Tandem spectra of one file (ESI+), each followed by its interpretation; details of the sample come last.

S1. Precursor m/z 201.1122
57.0701 Th / 70 C4H9+ | 69.0698 Th / 34 C5H9+ | 81.0697 Th / 40 C6H9+ | 93.0697 Th / 30 C7H9+ | 95.0853 Th / 28 C7H11+ | 97.0647 Th / 35 C6H9O+ | 109.1009 Th / 29 C8H13+ | 114.0548 Th / 28 | 119.0854 Th / 30 C9H11+ | 121.1009 Th / 28 C9H13+ | 137.0957 Th / 29 C9H13O+ | 144.0543 Th / 32 | 155.0954 Th / 54 | 158.0808 Th / 100 | 165.0908 Th / 95 C10H13O2+ | 173.0593 Th / 35 | 183.1015 Th / 35 C10H15O3+ | 201.1134 Th / 29 C10H17O4+ (precursor)
Result: C10H17O4+; most likely C10H16O4 as [M+H]+. No structure assigned. Estimated probability 0.85. It comes off at 11 s.

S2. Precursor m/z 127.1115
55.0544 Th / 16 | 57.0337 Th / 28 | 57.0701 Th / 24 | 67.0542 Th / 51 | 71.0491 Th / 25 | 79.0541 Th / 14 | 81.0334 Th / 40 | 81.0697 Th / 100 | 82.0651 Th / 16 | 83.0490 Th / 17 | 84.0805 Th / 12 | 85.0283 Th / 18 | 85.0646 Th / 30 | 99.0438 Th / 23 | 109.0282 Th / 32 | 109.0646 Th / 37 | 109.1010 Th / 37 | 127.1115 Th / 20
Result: Mass differences fit H2O to 109.1010, C3H6 to 85.0646, C2H6O to 81.0697, C4H8 to 71.0491. Fragments with one fitting formula: 109.1010 C8H13+, 85.0646 C5H9O+, 84.0805 C5H10N+, 83.0490 C5H7O+, 82.0651 C5H8N+, 81.0697 C6H9+, 71.0491 C4H7O+, 67.0542 C5H7+, 57.0701 C4H9+, 57.0337 C3H5O+, 55.0544 C4H7+. It comes off at 11 s.

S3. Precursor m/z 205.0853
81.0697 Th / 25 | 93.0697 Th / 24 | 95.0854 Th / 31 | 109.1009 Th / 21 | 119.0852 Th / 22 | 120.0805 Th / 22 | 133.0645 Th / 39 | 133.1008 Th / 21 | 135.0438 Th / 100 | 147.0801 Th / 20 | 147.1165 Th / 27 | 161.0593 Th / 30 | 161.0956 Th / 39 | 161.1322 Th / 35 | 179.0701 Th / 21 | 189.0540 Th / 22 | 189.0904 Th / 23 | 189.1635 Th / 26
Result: Ranked ion formulas (unconfirmed): C12H13O3+ (score 0.69, explains 80%). Assuming C12H13O3+: fragment formulas: 189.0540 C11H9O3+, 179.0701 C10H11O3+, 161.0956 C11H13O+, 161.0593 C10H9O2+, 147.0801 C10H11O+, 135.0438 C8H7O2+, 133.1008 C10H13+, 133.0645 C9H9O+, 119.0852 C9H11+, 93.0697 C7H9+, 81.0697 C6H9+. Mass differences fit CO2 to 161.0956, C3H2O3 to 119.0852. It comes off at 11 s.

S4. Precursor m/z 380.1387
57.0701 Th / 1 | 69.0698 Th / 2 | 81.0697 Th / 3 C6H9+ | 83.0850 Th / 1 | 91.0540 Th / 11 C7H7+ benzyl/tropylium | 95.0852 Th / 6 | 109.1008 Th / 3 | 119.0853 Th / 1 | 120.0445 Th / 2 C7H6NO+ | 121.1015 Th / 2 | 132.0806 Th / 22 C9H10N+ | 307.1221 Th / 1 | 321.1002 Th / 2 C22H13N2O+ | 323.1174 Th / 47 C22H15N2O+ | 324.1217 Th / 7 | 339.1112 Th / 2 | 349.0945 Th / 2 | 380.1382 Th / 100 C24H18N3O2+ (precursor)
Result: Likely Benzomalvin B, CN1C(=O)c2ccccc2-n2c(nc3ccccc3c2=O)C1=Cc1ccccc1 (C24H17N3O2, [M+H]+). Likely class: Pyrimidodiazepines. Estimated probability 0.82. It comes off at 12 s.
Chance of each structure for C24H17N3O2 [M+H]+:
- Benzomalvin B, CN1C(=O)c2ccccc2-n2c(nc3ccccc3c2=O)C1=Cc1ccccc1: 0.82
- not listed: 0.18

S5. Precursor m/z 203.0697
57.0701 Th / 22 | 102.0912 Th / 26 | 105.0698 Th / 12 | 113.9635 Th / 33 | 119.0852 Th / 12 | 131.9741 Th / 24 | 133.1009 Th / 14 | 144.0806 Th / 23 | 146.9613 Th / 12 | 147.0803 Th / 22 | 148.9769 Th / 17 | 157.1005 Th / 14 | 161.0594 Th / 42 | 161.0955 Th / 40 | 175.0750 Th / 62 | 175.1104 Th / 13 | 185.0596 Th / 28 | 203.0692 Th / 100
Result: Ion formula probably C12H11O3+. It comes off at 12 s.

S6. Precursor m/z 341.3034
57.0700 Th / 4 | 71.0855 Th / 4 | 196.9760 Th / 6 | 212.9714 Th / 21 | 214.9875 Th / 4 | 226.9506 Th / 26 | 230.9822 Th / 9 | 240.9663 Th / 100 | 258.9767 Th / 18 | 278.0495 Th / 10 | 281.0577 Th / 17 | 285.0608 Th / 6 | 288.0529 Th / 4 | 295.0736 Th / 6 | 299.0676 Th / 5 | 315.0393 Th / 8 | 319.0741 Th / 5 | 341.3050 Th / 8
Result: Ion formula probably C21H41O3+. A better scan would help confirm this. Much of the strong signal is not assigned to this ion. It comes off at 13 s.

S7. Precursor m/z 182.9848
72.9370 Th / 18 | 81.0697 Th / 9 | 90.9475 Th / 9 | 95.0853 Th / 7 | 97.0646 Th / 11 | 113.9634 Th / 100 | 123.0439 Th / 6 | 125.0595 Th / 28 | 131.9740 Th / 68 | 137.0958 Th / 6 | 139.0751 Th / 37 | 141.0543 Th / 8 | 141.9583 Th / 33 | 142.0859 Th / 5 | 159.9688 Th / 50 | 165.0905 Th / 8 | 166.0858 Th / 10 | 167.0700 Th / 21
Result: Probably not a sample metabolite as such: iron adduct ion, FeC5H7N2O2+. Estimated probability 0.94. It comes off at 14 s.

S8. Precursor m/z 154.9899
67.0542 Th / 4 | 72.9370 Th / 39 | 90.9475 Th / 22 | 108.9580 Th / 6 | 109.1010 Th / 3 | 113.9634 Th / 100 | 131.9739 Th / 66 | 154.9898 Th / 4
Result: Reads as inorganic or metal-containing ion. Estimated probability 0.80. It comes off at 14 s.

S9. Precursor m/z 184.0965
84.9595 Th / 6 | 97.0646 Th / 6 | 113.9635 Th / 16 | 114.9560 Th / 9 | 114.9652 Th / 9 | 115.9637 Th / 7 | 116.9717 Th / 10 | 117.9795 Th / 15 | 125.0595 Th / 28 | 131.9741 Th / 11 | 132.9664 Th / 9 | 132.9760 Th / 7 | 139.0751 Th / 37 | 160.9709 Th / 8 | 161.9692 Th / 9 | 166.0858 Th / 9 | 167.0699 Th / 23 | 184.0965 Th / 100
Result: C9H14NO3+; most likely C9H13NO3 as [M+H]+. No structure assigned. It comes off at 14 s.

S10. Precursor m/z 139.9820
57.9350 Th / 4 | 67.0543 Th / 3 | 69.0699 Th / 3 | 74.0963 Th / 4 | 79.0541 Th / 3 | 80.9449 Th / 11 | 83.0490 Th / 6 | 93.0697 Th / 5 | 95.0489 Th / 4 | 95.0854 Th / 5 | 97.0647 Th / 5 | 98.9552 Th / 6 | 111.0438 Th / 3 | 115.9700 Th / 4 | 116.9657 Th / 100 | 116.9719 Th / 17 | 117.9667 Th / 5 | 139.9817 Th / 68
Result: No confident match or formula. It comes off at 15 s.

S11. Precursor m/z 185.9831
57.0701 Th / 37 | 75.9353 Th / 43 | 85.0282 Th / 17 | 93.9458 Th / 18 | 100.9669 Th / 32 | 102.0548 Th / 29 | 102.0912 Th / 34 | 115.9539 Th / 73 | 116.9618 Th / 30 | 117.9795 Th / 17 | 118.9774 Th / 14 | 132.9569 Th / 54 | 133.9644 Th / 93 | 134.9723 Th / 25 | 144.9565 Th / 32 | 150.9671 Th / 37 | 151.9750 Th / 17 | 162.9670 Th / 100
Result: Reads as inorganic or metal-containing ion. Estimated probability 0.80. It comes off at 16 s.

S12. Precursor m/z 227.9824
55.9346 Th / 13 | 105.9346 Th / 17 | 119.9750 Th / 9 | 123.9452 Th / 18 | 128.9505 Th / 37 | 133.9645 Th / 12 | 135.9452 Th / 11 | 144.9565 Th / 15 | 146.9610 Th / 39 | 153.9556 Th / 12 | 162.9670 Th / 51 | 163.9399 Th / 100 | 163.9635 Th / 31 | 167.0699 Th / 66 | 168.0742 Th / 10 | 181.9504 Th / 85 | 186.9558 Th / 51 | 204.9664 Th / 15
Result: Reads as inorganic or metal-containing ion. Estimated probability 0.80. It comes off at 16 s.

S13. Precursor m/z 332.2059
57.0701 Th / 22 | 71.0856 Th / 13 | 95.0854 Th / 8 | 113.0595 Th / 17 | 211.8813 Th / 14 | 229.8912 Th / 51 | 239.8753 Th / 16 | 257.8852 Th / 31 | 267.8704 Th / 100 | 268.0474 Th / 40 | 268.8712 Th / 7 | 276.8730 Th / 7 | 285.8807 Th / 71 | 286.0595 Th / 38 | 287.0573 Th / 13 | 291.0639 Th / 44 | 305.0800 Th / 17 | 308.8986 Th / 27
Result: Ion formula probably C16H30NO6+. A better scan would help confirm this. Much of the strong signal is not assigned to this ion. It comes off at 16 s.

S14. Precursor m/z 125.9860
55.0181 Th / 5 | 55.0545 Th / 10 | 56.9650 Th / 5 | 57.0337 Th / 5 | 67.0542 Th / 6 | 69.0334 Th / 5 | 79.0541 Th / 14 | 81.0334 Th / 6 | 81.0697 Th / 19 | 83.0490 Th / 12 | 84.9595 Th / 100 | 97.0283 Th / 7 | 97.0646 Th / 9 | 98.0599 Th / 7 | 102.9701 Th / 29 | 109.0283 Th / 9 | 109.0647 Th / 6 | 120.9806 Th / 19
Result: Probably not a sample metabolite as such: calcium adduct ion, CaC3H4NO2+. Estimated probability 0.65. It comes off at 16 s.

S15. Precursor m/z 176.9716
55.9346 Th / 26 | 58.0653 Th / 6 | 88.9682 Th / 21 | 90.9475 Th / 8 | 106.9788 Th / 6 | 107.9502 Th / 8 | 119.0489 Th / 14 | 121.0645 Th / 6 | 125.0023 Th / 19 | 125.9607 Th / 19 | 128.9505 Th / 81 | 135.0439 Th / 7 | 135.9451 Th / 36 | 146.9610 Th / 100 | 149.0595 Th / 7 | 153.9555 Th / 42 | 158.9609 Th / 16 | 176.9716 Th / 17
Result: Reads as inorganic or metal-containing ion. Estimated probability 0.80. It comes off at 16 s.

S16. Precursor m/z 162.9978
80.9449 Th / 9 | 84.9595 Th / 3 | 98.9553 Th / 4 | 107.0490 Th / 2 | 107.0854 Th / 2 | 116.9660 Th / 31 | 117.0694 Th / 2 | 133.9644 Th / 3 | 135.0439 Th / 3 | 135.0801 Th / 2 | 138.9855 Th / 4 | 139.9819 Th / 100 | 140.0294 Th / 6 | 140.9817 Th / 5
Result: Reads as inorganic or metal-containing ion. Estimated probability 0.80. It comes off at 17 s.

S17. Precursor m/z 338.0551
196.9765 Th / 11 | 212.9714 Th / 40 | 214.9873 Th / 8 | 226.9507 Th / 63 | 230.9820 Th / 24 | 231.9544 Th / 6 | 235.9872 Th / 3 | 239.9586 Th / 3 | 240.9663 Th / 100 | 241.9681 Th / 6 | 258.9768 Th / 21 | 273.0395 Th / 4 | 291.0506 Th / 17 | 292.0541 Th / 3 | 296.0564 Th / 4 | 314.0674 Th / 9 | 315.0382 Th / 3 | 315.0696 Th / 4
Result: Reads as inorganic or metal-containing ion. Estimated probability 0.80. It comes off at 17 s.

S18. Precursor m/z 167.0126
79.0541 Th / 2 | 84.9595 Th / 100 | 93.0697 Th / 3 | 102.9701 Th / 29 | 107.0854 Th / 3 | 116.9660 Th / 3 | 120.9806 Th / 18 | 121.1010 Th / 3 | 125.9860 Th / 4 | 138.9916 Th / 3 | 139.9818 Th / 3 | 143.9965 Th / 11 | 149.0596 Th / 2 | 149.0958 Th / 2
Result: Reads as inorganic or metal-containing ion. Estimated probability 0.80. It comes off at 18 s.

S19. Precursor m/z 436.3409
57.0700 Th / 16 C4H9+ | 71.0855 Th / 16 C5H11+ | 149.0230 Th / 100 C8H5O3+ | 167.0336 Th / 14 C8H7O4+ | 189.9016 Th / 2 | 231.2216 Th / 3 | 321.1059 Th / 3 | 391.1117 Th / 4
Result: C26H46NO4+; most likely C26H42O4 as [M+NH4]+. No structure assigned. Likely class: Benzene and substituted derivatives. Estimated probability 0.92. It comes off at 18 s.
Chance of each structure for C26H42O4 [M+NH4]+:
- Dinonyl phthalate, CCCCCCCCCOC(=O)c1ccccc1C(=O)OCCCCCCCCC: 0.11
- Octyl decyl phthalate, CCCCCCCCCCOC(=O)c1ccccc1C(=O)OCCCCCCCC: 0.05
- 1-O-heptyl 2-O-undecyl benzene-1,2-dicarboxylate, CCCCCCCCCCCOC(=O)c1ccccc1C(=O)OCCCCCCC: 0.04
- bis(2-ethylheptyl) benzene-1,2-dicarboxylate, CCCCCC(CC)COC(=O)c1ccccc1C(=O)OCC(CC)CCCCC: 0.03
- not listed: 0.77

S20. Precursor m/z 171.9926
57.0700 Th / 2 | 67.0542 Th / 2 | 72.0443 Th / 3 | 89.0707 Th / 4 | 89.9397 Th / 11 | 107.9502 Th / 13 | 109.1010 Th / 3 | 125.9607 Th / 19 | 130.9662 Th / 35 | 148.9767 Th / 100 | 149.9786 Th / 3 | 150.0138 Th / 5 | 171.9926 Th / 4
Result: Reads as inorganic or metal-containing ion. Estimated probability 0.80. It comes off at 18 s.

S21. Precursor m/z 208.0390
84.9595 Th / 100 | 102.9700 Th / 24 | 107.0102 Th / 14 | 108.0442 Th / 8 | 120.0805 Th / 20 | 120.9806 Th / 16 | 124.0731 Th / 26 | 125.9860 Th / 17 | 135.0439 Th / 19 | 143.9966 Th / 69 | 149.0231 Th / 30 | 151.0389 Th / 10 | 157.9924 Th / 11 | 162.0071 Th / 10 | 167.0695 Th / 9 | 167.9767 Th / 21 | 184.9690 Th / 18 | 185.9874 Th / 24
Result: Reads as inorganic or metal-containing ion. A better scan would help confirm this. Estimated probability 0.78. It comes off at 19 s.

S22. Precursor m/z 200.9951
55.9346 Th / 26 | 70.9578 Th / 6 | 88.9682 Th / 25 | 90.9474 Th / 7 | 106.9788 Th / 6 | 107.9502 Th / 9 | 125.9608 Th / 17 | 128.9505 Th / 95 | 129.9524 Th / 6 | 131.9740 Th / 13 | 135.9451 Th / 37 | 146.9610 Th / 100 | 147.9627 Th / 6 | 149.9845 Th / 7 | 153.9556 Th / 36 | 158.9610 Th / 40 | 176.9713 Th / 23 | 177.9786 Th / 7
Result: Reads as inorganic or metal-containing ion. Estimated probability 0.80. It comes off at 19 s.

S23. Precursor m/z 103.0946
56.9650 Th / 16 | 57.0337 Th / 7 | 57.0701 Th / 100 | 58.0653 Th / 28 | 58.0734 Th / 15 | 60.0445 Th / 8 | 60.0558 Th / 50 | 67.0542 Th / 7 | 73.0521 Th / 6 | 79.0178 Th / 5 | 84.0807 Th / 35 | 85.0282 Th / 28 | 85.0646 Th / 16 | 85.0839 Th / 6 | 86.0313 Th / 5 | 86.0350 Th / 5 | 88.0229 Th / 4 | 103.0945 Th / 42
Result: Composition C5H12NO+; not identified further. What was isolated is the M+1 isotope of that ion. Estimated probability 0.95. It comes off at 20 s.

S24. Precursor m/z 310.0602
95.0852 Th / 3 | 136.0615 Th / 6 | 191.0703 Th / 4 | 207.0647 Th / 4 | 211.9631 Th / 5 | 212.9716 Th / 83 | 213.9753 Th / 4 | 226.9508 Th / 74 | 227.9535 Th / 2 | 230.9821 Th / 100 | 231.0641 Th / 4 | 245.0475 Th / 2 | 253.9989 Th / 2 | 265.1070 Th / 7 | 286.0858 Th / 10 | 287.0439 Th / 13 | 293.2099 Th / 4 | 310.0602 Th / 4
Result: Reads as inorganic or metal-containing ion. Estimated probability 0.80. It comes off at 20 s.

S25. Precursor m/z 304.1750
69.0335 Th / 3 | 90.9765 Th / 3 | 113.0595 Th / 100 C6H9O2+ | 114.0628 Th / 3 | 165.0655 Th / 3 | 180.8877 Th / 3 | 197.8904 Th / 5 | 208.8828 Th / 9 | 215.9011 Th / 6 | 226.8931 Th / 17 | 253.8802 Th / 19 | 274.9979 Th / 4 | 276.8958 Th / 3 | 280.8670 Th / 6 | 281.8745 Th / 3
Result: [M+NH4]+ of C14H22O6; a weak lead is C=C(C)C(=O)OCCOCCOCCOC(=O)C(=C)C or something close to it. Likely class: Carboxylic acids and derivatives. Estimated probability 0.52. It comes off at 21 s.
Chance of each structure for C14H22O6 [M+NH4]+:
- C=C(C)C(=O)OCCOCCOCCOC(=O)C(=C)C: 0.38
- not listed: 0.62

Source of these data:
MS platform: Q Exactive
Preparation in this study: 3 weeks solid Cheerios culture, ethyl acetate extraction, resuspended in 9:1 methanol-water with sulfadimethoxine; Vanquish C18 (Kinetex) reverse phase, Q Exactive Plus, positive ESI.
Run type: pooled QC
Method: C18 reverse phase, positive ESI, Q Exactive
Project: Chemical and Genetic Fungal Diversity
Accession: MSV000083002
